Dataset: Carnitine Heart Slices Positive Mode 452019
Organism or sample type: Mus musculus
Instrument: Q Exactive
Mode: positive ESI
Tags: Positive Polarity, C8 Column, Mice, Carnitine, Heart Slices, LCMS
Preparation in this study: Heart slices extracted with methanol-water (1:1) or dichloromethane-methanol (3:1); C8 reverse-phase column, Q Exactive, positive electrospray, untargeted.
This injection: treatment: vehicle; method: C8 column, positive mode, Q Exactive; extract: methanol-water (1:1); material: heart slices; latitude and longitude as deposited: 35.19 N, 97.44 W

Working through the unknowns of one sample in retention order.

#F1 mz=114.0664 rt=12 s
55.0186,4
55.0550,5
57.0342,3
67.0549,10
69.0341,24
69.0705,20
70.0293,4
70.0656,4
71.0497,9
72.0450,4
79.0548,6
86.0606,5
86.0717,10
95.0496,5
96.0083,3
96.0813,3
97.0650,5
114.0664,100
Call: Ion C4H8N3O+, likely [M+H]+ of C4H7N3O; structure open.

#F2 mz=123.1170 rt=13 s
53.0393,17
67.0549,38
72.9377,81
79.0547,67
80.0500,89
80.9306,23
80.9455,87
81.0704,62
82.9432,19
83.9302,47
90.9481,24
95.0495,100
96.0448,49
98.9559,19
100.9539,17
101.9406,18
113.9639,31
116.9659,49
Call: Ion formula C9H15+; adduct and structure open. A better scan would help confirm this.

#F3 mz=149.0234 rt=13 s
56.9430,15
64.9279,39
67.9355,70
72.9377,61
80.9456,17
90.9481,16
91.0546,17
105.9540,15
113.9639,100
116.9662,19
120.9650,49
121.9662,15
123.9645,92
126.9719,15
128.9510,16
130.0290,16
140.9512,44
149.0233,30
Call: Reads as inorganic or metal-containing ion. (p = 0.80)

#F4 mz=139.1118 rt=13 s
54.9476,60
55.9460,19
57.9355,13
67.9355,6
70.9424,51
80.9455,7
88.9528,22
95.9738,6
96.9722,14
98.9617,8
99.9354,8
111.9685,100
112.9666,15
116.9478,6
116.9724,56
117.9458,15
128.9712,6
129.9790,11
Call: Reads as inorganic or metal-containing ion. (p = 0.80)

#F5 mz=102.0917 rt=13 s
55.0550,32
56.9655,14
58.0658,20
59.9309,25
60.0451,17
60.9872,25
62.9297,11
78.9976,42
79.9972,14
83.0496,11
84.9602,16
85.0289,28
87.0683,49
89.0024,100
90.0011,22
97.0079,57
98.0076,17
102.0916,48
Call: Tentative composition C5H12NO+. Possibly formed in the source. Much of the strong signal is not assigned to this ion.

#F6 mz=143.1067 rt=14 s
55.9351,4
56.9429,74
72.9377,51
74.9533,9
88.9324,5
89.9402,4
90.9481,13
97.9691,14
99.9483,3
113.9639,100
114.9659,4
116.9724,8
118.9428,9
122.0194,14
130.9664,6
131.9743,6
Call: Reads as inorganic or metal-containing ion. (p = 0.80)

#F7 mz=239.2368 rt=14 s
55.0549,50 C4H7+
55.9352,39
57.0706,78 C4H9+
67.0549,83 C5H7+
69.0705,82 C5H9+
71.0861,53 C5H11+
81.0704,87 C6H9+
83.0861,52 C6H11+
84.9601,49
93.0703,43 C7H9+
95.0859,100 C7H11+
109.1015,46 C8H13+
176.9328,32
194.9438,78
206.8884,51
216.8911,49
217.9594,50
229.9035,35
Call: Ion C16H31O+, likely [M+H]+ of C16H30O; structure open. (p = 0.78).
Candidates for C16H30O [M+H]+, with the chance of each: hexadec-1-yn-3-ol, C#CC(O)CCCCCCCCCCCCC, p=17% | 15-Hexadecenal, C=CCCCCCCCCCCCCCC=O, p=6% | Hexadec-8-en-2-one, CCCCCCCC=CCCCCCC(C)=O, p=3% | other, p=74%

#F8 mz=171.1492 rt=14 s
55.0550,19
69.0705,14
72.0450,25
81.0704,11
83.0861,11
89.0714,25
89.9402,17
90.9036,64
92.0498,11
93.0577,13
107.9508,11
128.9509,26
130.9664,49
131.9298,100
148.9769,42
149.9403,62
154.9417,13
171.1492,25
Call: Tentative composition C9H19N2O+. A better scan would help confirm this. Much of the strong signal is not assigned to this ion.
